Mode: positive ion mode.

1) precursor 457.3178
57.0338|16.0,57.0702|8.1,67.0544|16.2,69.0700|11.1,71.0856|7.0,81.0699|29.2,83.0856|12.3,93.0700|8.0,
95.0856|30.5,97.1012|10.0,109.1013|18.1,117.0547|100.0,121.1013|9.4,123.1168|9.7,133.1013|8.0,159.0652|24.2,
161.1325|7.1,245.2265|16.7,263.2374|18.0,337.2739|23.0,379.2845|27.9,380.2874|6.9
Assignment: Tentative composition C25H45O7+. Elutes at 478 s.
Peak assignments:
- m/z 379.2845 C23H39O4+
- m/z 337.2739 C21H37O3+
- m/z 263.2374 C18H31O+
- m/z 245.2265 C18H29+
- m/z 161.1325 C12H17+
- m/z 159.0652 C7H11O4+
- m/z 133.1013 C10H13+
- m/z 123.1168 C9H15+
- m/z 121.1013 C9H13+
- m/z 117.0547 C5H9O3+
- m/z 109.1013 C8H13+
- m/z 97.1012 C7H13+
- m/z 95.0856 C7H11+
- m/z 93.0700 C7H9+
- m/z 83.0856 C6H11+
- m/z 81.0699 C6H9+
- m/z 71.0856 C5H11+
- m/z 69.0700 C5H9+
- m/z 67.0544 C5H7+
- m/z 57.0702 C4H9+
- m/z 57.0338 C3H5O+

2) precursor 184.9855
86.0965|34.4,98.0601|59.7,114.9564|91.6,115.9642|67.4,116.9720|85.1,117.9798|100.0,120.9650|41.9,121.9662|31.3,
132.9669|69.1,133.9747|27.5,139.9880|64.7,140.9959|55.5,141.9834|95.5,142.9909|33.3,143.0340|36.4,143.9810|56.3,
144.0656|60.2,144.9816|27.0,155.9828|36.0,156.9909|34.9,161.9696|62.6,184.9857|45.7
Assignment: Likely inorganic or metal-containing ion. Elutes at 481 s.

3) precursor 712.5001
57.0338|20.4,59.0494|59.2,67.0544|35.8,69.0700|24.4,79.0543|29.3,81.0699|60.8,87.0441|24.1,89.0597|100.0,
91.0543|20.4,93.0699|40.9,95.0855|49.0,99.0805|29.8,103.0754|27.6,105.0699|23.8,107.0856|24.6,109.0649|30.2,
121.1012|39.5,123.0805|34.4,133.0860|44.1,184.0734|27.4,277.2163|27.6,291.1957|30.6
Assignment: Tentative formulas, best first: C39H70NO10+, score 0.77. If C39H70NO10+: assigned ions: 291.1957 C18H27O3+, 277.2163 C18H29O2+, 123.0805 C8H11O+, 121.1012 C9H13+, 109.0649 C7H9O+, 107.0856 C8H11+, 105.0699 C8H9+, 103.0754 C5H11O2+, 99.0805 C6H11O+, 95.0855 C7H11+, 93.0699 C7H9+, 91.0543 C7H7+, 87.0441 C4H7O2+, 81.0699 C6H9+, 79.0543 C6H7+, 69.0700 C5H9+, 67.0544 C5H7+, 59.0494 C3H7O+, 57.0338 C3H5O+. Elutes at 478 s.

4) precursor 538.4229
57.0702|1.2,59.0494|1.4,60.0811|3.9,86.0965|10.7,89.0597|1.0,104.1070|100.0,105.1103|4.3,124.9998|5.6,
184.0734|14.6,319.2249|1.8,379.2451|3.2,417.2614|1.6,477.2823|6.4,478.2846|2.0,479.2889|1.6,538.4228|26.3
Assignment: C28H61NO6P+; most likely C28H60NO6P as [M+H]+. No structure assigned. Likely class: Glycerophospholipids. Elutes at 481 s.
Peak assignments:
- m/z 538.4228 C28H61NO6P+ (precursor)
- m/z 184.0734 C5H15NO4P+
- m/z 124.9998 C2H6O4P+
- m/z 104.1070 C5H14NO+
- m/z 86.0965 C5H12N+

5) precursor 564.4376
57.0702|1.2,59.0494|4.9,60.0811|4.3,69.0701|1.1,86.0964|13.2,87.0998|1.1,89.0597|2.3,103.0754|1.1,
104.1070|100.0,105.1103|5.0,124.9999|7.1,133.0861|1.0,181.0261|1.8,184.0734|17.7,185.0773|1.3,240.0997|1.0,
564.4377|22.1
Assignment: C30H63NO6P+; most likely C30H62NO6P as [M+H]+. No structure assigned. Likely class: Glycerophospholipids. Elutes at 487 s.
Peak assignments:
- m/z 564.4377 C30H63NO6P+ (precursor)
- m/z 184.0734 C5H15NO4P+
- m/z 124.9999 C2H6O4P+
- m/z 104.1070 C5H14NO+
- m/z 86.0964 C5H12N+
- m/z 60.0811 C3H10N+
- m/z 59.0494 C3H7O+

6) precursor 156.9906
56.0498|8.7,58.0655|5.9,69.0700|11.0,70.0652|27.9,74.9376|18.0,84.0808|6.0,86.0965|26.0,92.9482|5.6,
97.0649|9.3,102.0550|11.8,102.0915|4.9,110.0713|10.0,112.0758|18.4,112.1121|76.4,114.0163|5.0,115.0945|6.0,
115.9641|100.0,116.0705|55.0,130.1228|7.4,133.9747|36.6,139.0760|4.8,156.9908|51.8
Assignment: Unknown. Elutes at 485 s.

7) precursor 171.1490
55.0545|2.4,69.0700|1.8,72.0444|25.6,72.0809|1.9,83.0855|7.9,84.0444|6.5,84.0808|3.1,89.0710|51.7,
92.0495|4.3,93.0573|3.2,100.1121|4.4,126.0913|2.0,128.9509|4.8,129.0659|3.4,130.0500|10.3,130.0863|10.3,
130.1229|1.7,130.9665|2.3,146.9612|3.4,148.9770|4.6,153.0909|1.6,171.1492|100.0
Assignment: C9H19N2O+; most likely C9H18N2O as [M+H]+. No structure assigned. Elutes at 484 s.
Peak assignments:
- m/z 171.1492 C9H19N2O+ (precursor)
- m/z 100.1121 C6H14N+
- m/z 92.0495 C6H6N+
- m/z 89.0710 C3H9N2O+
- m/z 84.0808 C5H10N+
- m/z 84.0444 C4H6NO+
- m/z 83.0855 C6H11+
- m/z 72.0444 C3H6NO+
- m/z 55.0545 C4H7+
Structure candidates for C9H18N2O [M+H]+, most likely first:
- 3-Cyclohexyl-1,1-dimethylurea, CN(C)C(=O)NC1CCCCC1, p=14%
- other, p=86%

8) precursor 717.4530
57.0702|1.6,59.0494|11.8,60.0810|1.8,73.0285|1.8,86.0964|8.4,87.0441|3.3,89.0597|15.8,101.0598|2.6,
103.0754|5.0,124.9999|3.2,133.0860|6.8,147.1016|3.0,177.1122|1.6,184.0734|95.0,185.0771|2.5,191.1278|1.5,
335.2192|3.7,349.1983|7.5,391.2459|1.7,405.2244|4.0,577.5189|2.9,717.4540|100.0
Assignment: Low-mass fragments fit 133.0860 C6H13O3+, 103.0754 C5H11O2+, 89.0597 C4H9O2+, 86.0964 C5H12N+, 59.0494 C3H7O+. Often a marker: 89.0597 (polyethylene glycol unit); isomers are possible. Elutes at 477 s.

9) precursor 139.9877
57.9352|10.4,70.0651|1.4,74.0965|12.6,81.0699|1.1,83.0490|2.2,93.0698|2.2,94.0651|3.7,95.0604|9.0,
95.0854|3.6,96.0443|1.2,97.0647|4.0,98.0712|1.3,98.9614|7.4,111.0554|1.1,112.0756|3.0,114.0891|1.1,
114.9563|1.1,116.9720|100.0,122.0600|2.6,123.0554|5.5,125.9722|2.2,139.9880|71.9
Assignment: Likely inorganic or metal-containing ion. This scan alone may not settle the call. Elutes at 482 s.

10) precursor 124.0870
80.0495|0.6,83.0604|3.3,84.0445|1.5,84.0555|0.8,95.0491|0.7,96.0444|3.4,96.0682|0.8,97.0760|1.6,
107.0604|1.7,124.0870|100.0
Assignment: Ion formula C6H10N3+; adduct and structure open. Likely class: Diazines. Elutes at 480 s.
Peak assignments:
- m/z 124.0870 C6H10N3+ (precursor)
- m/z 107.0604 C6H7N2+
- m/z 97.0760 C5H9N2+
- m/z 84.0555 C3H6N3+
- m/z 83.0604 C4H7N2+
- m/z 80.0495 C5H6N+

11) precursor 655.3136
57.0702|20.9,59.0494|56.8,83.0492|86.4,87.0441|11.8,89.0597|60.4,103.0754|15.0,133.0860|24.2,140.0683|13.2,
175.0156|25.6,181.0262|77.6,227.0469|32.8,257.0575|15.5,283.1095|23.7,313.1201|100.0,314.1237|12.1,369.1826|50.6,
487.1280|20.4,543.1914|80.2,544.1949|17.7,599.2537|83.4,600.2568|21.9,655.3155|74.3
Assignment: Tentative composition C37H43N4O7+. This spectrum alone may not be enough to confirm it. Elutes at 473 s.
Peak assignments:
- m/z 655.3155 C37H43N4O7+ (precursor)
- m/z 369.1826 C21H25N2O4+
- m/z 313.1201 C20H15N3O+•
- m/z 283.1095 C19H13N3+•
- m/z 103.0754 C5H11O2+
- m/z 87.0441 C4H7O2+
- m/z 83.0492 C5H7O+
- m/z 59.0494 C3H7O+
- m/z 57.0702 C4H9+

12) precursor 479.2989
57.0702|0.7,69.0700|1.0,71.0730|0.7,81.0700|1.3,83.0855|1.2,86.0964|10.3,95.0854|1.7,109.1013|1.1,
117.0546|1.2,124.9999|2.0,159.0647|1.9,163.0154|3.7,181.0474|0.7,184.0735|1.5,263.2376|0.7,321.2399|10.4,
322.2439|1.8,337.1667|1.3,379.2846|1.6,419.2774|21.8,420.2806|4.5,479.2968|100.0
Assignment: Neutral losses: C2H4O2 to 419.2774. Low-mass fragments fit 117.0546 C5H9O3+, 95.0854 C7H11+, 86.0964 C5H12N+, 83.0855 C6H11+, 81.0700 C6H9+. Elutes at 477 s.

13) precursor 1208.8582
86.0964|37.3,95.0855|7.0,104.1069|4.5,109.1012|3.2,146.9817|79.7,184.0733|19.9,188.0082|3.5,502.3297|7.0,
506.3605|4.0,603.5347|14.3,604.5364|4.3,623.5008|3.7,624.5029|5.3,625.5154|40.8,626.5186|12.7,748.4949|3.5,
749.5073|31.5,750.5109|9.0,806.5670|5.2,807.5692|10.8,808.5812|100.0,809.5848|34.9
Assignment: Low-mass fragments fit 95.0855 C7H11+, 86.0964 C5H12N+. Elutes at 468 s.

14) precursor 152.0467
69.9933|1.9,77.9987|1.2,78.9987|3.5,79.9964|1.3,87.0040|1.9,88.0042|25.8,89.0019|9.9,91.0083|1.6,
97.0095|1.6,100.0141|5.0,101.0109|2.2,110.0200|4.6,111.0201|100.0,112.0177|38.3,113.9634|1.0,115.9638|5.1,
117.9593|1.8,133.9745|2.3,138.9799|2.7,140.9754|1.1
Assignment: Tentative composition C6H11KNO+. Another ion of the same compound would help confirm this. Elutes at 472 s.
Peak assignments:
- m/z 111.0201 C4H8KO+

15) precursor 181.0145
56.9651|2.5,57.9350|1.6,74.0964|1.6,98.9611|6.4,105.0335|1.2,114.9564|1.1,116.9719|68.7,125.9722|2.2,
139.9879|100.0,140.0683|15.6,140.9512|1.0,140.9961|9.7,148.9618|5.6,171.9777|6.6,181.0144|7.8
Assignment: Likely inorganic or metal-containing ion. Elutes at 468 s.

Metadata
Organism: Baboon
Instrument: Q Exactive
Preparation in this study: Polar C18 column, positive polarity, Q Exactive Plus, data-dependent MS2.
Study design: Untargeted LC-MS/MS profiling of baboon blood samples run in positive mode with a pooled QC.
Sample: material: blood; method: Polar C18, positive polarity, Q Exactive Plus, ddMS2
Title: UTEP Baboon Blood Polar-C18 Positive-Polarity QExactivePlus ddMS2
